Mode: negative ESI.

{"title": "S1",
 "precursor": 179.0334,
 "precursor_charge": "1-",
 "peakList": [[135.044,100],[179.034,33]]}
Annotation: Likely formula C9H8O4 ([M-H]-, ion C9H7O4-). This scan alone may not settle the call. Retention 2.0 min. Collision energy 30.
Fragment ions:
- 179.034: C9H7O4- (precursor)
- 135.044: C8H7O2-
Chance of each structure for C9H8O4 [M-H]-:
- Caffeic acid, O=C(O)C=Cc1ccc(O)c(O)c1 (28%)
- 2,3-Dihydroxycinnamic acid, O=C(O)C=Cc1cccc(O)c1O (4%)
- COC(=O)c1ccc(C(=O)O)cc1 (3%)
- not listed (65%)

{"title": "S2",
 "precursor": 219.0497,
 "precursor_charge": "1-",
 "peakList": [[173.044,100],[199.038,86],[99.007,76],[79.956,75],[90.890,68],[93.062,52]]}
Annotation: Ion formula probably C8H11O7-. Some main peaks are unassigned, so the spectrum may be mixed. Retention 2.0 min. Collision energy 30.

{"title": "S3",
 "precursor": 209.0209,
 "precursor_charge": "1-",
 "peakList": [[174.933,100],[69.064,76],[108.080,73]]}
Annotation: The ion is C7H10ClO5-. Another ion of the same compound would help confirm this. Retention 2.0 min. Collision energy 30.

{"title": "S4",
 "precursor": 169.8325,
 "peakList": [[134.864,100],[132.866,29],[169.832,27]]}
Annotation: Reads as inorganic or metal-containing ion. Retention 2.0 min. Collision energy 30.

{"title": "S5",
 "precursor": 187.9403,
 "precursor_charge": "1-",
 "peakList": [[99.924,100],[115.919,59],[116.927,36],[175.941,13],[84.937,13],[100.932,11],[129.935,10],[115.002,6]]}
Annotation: Reads as inorganic or metal-containing ion. Retention 2.0 min. Collision energy 30.

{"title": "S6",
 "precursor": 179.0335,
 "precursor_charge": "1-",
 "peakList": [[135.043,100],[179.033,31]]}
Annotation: Likely formula C9H8O4 ([M-H]-, ion C9H7O4-). This scan alone may not settle the call. Retention 2.0 min. Collision energy 30.
Fragment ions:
- 179.033: C9H7O4- (precursor)
- 135.043: C8H7O2-
Chance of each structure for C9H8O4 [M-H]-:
- Caffeic acid, O=C(O)C=Cc1ccc(O)c(O)c1 (28%)
- 2,3-Dihydroxycinnamic acid, O=C(O)C=Cc1cccc(O)c1O (4%)
- COC(=O)c1ccc(C(=O)O)cc1 (3%)
- not listed (65%)

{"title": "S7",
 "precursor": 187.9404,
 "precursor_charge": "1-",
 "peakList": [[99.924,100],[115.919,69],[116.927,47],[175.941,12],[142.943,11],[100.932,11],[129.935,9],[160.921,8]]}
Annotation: Reads as inorganic or metal-containing ion. Retention 2.1 min. Collision energy 30.

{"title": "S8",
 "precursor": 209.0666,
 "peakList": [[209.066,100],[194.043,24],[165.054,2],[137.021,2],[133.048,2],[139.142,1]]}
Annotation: Likely formula C8H10N4O3 ([M-H]-, ion C8H9N4O3-). The spectrum may be mixed. Retention 2.1 min. Collision energy 30.
Chance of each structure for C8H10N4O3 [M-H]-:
- 1,3,7-trimethyluric acid, Cn1c(=O)c2c(nc(O)n2C)n(C)c1=O (21%)
- 1,3,9-trimethyluric acid, Cn1c(=O)c2[nH]c(=O)n(C)c2n(C)c1=O (3%)
- not listed (76%)

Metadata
Sample origin: Homo sapiens
Mass spectrometer: Thermo Q Exactive Plus Orbitrap
Material: jejunum lumen supernatant
Method: HILIC, negative mode
Time: time point 4
Sample metadata: factor: Time point 4
Project: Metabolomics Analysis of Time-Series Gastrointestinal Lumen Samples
